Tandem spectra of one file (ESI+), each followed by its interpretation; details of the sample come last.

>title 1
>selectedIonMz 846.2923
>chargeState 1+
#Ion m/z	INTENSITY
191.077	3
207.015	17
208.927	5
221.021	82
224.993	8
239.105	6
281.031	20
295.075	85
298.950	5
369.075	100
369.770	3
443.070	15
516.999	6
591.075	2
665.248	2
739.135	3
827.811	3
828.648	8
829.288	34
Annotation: Likely siloxane background ion. A better scan would help confirm this. (p = 0.93). Retention time: 24.4 min.

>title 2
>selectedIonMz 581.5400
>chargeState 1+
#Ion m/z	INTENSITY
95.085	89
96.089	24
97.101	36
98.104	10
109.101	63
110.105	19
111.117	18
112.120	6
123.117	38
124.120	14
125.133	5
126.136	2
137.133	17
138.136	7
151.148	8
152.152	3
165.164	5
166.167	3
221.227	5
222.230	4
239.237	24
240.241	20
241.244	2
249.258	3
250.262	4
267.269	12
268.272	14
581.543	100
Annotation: Fragments with one fitting formula: 165.164 C12H21+, 151.148 C11H19+, 137.133 C10H17+, 125.133 C9H17+, 123.117 C9H15+, 111.117 C8H15+, 109.101 C8H13+, 97.101 C7H13+, 95.085 C7H11+. Tentative formulas, best first: C39H69N2O+, score 0.11. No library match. Retention time: 24.1 min.

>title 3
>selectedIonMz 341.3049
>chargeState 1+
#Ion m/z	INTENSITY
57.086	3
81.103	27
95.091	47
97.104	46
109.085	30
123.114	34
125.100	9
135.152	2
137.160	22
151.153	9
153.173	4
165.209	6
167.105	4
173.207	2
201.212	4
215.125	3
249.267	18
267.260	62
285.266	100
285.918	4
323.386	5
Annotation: Ion formula C21H41O3+; adduct and structure open. A better scan would help confirm this. Retention time: 25.0 min.

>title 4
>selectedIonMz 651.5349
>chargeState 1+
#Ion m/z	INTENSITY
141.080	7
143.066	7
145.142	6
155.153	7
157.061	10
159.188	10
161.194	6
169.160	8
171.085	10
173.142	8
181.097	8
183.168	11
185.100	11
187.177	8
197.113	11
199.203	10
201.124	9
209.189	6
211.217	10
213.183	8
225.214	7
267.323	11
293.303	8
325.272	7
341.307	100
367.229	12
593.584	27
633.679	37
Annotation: Ion formula probably C43H71O4+. Retention time: 23.9 min.

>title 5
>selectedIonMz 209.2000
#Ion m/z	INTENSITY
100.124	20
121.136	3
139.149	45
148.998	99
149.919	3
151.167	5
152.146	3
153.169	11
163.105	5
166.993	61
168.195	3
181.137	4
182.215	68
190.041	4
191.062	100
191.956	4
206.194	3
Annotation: Likely siloxane background ion. A better scan would help confirm this. (p = 0.90). Retention time: 24.7 min.

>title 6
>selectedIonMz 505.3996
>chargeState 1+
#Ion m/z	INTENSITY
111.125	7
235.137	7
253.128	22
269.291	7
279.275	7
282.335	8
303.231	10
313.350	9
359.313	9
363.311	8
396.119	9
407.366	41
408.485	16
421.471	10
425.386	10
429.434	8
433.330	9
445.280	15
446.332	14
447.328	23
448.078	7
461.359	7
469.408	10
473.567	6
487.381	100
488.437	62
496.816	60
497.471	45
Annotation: Ion formula probably C30H53N2O4+. A better scan would help confirm this. Retention time: 24.3 min.

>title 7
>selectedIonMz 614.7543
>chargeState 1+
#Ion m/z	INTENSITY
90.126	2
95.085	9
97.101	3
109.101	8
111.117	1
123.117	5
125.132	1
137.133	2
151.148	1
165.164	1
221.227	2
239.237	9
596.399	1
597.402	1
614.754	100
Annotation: Fragments with one fitting formula: 165.164 C12H21+, 151.148 C11H19+, 137.133 C10H17+, 125.132 C9H17+, 123.117 C9H15+, 111.117 C8H15+, 109.101 C8H13+, 97.101 C7H13+, 95.085 C7H11+. Formula: undetermined. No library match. Retention time: 24.0 min.

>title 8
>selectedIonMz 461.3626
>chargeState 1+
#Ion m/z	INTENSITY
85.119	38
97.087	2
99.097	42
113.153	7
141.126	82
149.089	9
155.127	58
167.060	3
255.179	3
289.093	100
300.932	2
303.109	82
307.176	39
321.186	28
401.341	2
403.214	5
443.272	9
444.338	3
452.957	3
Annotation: Ion formula C29H49O4+; adduct and structure open. A better scan would help confirm this. Some main peaks are unassigned, so the spectrum may be mixed. Retention time: 24.8 min.

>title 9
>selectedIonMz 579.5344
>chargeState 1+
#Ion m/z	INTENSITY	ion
95.086	40	C7H11+
96.089	3
97.101	17	C7H13+
98.105	1
109.101	30	C8H13+
110.105	2
111.117	8	C8H15+
123.117	21	C9H15+
124.120	2
125.133	3	C9H17+
137.133	10	C10H17+
138.136	1
151.149	5	C11H19+
165.164	3	C12H21+
179.180	2
193.196	1
221.227	3	C16H29+
239.238	16	C16H31O+
240.241	3
249.259	3	C18H33+
267.269	10	C18H35O+
268.273	2
579.537	100	precursor
Annotation: Ion formula probably C37H71O4+. Retention time: 24.0 min.

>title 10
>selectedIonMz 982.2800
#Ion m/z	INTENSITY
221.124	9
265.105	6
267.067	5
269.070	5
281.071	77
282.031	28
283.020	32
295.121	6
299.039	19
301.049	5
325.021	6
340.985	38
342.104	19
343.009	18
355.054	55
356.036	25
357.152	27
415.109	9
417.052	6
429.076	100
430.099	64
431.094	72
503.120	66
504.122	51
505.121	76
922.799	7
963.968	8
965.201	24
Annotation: Likely siloxane background ion. A better scan would help confirm this. (p = 0.93). Retention time: 24.6 min.

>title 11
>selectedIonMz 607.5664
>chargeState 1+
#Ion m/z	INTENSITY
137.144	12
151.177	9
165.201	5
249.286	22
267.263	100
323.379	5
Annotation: Ion formula C39H75O4+; adduct and structure open. A better scan would help confirm this. Retention time: 24.9 min.

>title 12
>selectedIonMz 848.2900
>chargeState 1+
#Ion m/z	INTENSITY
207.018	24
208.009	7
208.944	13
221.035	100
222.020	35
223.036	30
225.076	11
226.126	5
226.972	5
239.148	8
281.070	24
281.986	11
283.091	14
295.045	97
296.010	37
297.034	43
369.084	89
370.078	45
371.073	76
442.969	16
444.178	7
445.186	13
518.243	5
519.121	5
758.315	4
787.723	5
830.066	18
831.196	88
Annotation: Likely siloxane background ion. A better scan would help confirm this. (p = 0.93). Retention time: 24.5 min.

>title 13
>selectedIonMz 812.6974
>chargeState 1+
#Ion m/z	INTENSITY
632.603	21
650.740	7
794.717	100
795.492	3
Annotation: Ion formula probably C48H94NO8+. A better scan would help confirm this. Some main peaks are unassigned, so the spectrum may be mixed. Retention time: 24.3 min.

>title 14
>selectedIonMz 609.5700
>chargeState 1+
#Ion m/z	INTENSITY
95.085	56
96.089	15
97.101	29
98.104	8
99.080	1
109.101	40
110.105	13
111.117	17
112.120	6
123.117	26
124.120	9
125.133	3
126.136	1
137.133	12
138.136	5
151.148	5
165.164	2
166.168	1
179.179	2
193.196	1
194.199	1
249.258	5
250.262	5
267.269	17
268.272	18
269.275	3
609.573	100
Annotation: Fragments with one fitting formula: 151.148 C11H19+, 137.133 C10H17+, 125.133 C9H17+, 123.117 C9H15+, 111.117 C8H15+, 109.101 C8H13+, 97.101 C7H13+, 95.085 C7H11+. Tentative formulas, best first: C41H73N2O+, score 0.14. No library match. Retention time: 24.9 min.

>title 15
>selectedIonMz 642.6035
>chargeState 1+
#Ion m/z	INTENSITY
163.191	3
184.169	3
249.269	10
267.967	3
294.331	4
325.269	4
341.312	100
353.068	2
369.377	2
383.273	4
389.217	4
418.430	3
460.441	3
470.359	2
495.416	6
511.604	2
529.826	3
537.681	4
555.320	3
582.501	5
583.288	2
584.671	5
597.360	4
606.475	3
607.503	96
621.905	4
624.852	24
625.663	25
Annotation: Ion formula probably C39H80NO5+. Retention time: 24.9 min.

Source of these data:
Mass spectrometer: LTQ Velos ETD
Run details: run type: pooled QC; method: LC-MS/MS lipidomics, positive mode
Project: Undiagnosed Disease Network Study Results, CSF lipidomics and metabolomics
